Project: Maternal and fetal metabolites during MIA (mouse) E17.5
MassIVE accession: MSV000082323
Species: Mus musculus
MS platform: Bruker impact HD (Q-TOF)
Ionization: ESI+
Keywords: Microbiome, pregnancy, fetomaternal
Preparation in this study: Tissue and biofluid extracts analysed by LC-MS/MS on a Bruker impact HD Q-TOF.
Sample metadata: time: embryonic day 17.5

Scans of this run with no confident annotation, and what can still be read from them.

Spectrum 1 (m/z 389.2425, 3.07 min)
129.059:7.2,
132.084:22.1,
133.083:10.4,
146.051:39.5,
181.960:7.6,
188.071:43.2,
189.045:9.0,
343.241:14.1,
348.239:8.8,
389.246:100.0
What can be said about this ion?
Ion formula C22H33N2O4+; adduct and structure open. This scan alone may not settle the call.

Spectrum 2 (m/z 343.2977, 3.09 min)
180.932:5.9,
183.176:9.7,
202.103:4.7,
221.079:5.3,
240.232:100.0 C15H30NO+,
241.236:14.8,
244.740:6.4,
297.922:4.9,
341.263:7.0,
343.298:20.3 C19H39N2O3+ precursor
Annotation?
Ion formula C19H39N2O3+; adduct and structure open. Class: Carboxylic acids and derivatives. This scan alone may not settle the call. Confidence 0.97.

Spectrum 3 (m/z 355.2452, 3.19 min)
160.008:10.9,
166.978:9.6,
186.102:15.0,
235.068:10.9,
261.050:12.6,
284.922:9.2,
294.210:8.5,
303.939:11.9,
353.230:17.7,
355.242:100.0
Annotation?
Ion formula probably C18H36NaO5+. Another ion of the same compound would help confirm this.

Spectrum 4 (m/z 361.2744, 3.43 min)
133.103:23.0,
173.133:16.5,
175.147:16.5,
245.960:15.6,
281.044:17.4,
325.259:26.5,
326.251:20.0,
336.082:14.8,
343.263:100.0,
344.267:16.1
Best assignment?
Ion formula C23H37O3+; adduct and structure open. Some main peaks are unassigned, so the spectrum may be mixed.

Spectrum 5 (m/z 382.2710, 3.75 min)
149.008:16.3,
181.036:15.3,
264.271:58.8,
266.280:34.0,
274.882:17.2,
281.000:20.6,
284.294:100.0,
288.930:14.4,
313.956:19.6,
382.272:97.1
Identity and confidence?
Tentatively the lipid SPBP 18:0;O2 (C18H40NO5P, [M+H]+). Some main peaks are unassigned, so the spectrum may be mixed.

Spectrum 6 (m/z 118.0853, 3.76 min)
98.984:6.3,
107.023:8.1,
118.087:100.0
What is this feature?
Ion formula probably C5H12NO2+. This scan alone may not settle the call.

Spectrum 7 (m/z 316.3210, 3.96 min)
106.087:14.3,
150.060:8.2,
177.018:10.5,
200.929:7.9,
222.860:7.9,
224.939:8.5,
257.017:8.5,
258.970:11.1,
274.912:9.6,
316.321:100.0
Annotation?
Ion formula probably C19H42NO2+.

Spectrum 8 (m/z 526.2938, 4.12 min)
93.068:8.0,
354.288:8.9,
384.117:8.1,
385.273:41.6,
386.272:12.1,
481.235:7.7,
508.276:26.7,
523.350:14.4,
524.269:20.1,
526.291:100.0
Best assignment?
Ion formula C27H45NO7P+; adduct and structure open. This scan alone may not settle the call.
